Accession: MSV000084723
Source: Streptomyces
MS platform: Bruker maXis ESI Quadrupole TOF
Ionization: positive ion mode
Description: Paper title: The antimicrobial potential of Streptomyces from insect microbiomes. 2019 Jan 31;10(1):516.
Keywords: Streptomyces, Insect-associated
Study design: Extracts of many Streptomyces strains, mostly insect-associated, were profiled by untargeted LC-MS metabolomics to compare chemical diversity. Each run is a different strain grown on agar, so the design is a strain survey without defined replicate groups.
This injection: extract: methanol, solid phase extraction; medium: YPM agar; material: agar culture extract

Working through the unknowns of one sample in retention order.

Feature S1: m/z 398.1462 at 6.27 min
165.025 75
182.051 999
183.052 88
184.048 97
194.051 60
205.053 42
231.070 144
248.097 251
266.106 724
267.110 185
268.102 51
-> Tentatively 2-Methylthioribosyl-trans-zeatin, CSc1nc(NCC=C(C)CO)c2ncn(C3OC(CO)C(O)C3O)c2n1 (C16H23N5O5S, [M+H]+). Estimated probability 0.68.
Candidates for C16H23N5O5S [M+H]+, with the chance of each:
- 2-Methylthioribosyl-trans-zeatin, CSc1nc(NCC=C(C)CO)c2ncn(C3OC(CO)C(O)C3O)c2n1 68%
- not listed 32%

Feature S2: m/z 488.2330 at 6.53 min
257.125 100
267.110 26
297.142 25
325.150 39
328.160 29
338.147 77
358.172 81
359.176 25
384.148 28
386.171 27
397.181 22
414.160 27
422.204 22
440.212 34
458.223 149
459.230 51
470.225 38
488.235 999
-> Mass differences fit H2O to 470.225, CH2O to 458.223. Tentative formulas, best first: C19H38NO13+, score 0.72. The first would be C19H37NO13 as [M+H]+. If C19H38NO13+: peaks explained: 470.225 C19H36NO12+, 458.223 C18H36NO12+, 440.212 C18H34NO11+, 422.204 C18H32NO10+, 414.160 C15H28NO12+, 386.171 C14H28NO11+, 384.148 C14H26NO11+, 358.172 C13H28NO10+, 338.147 C13H24NO9+, 328.160 C12H26NO9+, 325.150 C13H25O9+, 267.110 C10H19O8+, 257.125 C9H21O8+. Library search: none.

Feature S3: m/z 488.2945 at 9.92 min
395.256 19
413.265 135 C24H38NaO4+ (C2H5NO2 lost)
414.265 38
470.286 118 C26H41NNaO5+ (H2O lost)
471.289 34
472.291 15
488.297 999 C26H43NNaO6+ precursor
-> Likely glycocholic acid, CC(CCC(=O)NCC(=O)O)C1CCC2C3C(O)CC4CC(O)CCC4(C)C3CC(O)C12C or a close isomer (C26H43NO6, [M+Na]+). Class: Steroids and steroid derivatives. Estimated probability 0.81.
Candidates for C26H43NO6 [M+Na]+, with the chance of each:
- glycocholic acid, CC(CCC(=O)NCC(=O)O)C1CCC2C3C(O)CC4CC(O)CCC4(C)C3CC(O)C12C 39%
- CC(CCC(=O)NCC(=O)O)C1CCC2C3CC(O)C4CC(O)CCC4(C)C3CC(O)C12C 11%
- CC(CCC(=O)NCC(=O)O)C1CCC2C3(O)CCC4CC(O)CCC4(C)C3CC(O)C12C 5%
- not listed 45%

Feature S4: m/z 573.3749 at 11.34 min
145.103 320 C11H13+
147.118 253 C11H15+
157.103 483 C12H13+
159.082 284 C11H11O+
159.119 370 C12H15+
161.098 414 C11H13O+
163.114 350 C11H15O+
171.118 560 C13H15+
173.134 999 C13H17+
175.114 402 C12H15O+
175.150 304 C13H19+
177.093 248 C11H13O2+
187.149 272 C14H19+
189.128 428 C13H17O+
201.165 233 C15H21+
203.144 365 C14H19O+
211.149 411 C16H19+
217.123 937 C14H17O2+
229.160 495 C16H21O+
243.138 329 C16H19O2+
267.159 414 C15H23O4+
287.200 274 C19H27O2+
-> Ion formula probably C34H53O7+. Estimated probability 0.54.

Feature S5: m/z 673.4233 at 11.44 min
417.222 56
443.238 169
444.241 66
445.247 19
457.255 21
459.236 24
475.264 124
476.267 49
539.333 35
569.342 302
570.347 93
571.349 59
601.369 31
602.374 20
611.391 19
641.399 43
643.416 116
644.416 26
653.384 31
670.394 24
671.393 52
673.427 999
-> Mass differences fit CH2O to 643.416, CH4O to 641.399. No confident formula. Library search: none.

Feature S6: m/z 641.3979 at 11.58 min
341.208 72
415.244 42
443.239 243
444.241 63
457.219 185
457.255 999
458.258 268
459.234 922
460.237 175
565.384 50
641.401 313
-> Tentative formulas, best first: C33H57N2O10+, score 0.12. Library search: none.

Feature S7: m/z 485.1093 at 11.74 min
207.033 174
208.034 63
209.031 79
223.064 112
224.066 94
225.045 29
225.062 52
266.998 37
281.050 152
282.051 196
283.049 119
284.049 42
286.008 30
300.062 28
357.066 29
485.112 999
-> Reads as siloxane background ion. Estimated probability 0.95.

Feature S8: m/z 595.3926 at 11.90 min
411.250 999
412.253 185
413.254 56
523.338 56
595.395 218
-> Tentative formulas, best first: C30H61O7P2+, score 0.17. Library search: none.

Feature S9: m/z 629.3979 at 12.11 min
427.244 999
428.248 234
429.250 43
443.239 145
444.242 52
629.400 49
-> Tentative formulas, best first: C32H57N2O10+, score 0.25. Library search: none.

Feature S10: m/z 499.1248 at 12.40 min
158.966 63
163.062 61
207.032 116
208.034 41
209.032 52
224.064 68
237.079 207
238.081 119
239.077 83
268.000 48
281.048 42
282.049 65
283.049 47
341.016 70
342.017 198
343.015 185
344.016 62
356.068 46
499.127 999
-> Reads as metal adduct ion. Estimated probability 0.62.

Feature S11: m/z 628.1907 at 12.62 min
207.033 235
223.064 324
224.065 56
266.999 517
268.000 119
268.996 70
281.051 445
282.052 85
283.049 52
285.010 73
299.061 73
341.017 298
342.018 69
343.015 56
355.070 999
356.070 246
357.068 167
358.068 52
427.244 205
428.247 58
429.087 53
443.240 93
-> No confident formula. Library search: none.

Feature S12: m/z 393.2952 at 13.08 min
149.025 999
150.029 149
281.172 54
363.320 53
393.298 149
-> Likely formula C22H42O4 ([M+Na]+, ion C22H42NaO4+). Some main peaks are unassigned, so the spectrum may be mixed.

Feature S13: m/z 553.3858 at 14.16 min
216.942 115
263.198 58 C15H28NaO2+
313.180 999 C15H30NaO3S+
314.184 232
315.176 68
553.388 149 C30H58NaO5S+ precursor
-> Ion formula probably C30H58NaO5S+. Estimated probability 0.71.
Candidates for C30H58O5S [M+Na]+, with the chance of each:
- Didodecyl 3,3'-sulphinylbispropionate, CCCCCCCCCCCCOC(=O)CC[S+]([O-])CCC(=O)OCCCCCCCCCCCC 37%
- not listed 63%

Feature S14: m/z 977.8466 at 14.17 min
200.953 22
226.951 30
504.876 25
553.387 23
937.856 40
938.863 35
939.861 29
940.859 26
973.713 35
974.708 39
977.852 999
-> Reads as siloxane background ion. A better scan would help confirm this. Estimated probability 0.93.

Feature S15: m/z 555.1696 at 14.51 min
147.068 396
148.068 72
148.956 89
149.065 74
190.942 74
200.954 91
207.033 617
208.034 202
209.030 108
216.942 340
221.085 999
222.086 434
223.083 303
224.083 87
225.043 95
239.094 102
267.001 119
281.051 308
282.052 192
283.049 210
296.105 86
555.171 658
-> Reads as siloxane background ion. Estimated probability 0.95.

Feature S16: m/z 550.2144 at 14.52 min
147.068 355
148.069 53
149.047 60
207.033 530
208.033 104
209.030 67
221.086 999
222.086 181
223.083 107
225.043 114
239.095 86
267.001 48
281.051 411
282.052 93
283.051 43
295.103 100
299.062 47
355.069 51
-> Reads as siloxane background ion. Estimated probability 0.95.

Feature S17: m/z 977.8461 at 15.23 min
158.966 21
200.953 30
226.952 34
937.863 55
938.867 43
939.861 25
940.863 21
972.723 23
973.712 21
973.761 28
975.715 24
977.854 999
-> Reads as siloxane background ion. A better scan would help confirm this. Estimated probability 0.93.

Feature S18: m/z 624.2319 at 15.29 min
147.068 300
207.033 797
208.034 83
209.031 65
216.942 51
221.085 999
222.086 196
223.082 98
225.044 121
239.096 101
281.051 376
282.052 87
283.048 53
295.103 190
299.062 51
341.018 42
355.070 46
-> Reads as siloxane background ion. Estimated probability 0.95.

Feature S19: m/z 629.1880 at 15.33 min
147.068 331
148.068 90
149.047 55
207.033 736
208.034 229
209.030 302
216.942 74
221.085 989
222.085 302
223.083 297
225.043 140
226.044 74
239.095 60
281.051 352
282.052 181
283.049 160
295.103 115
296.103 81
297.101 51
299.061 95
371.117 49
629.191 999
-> Reads as siloxane background ion. Estimated probability 0.95.
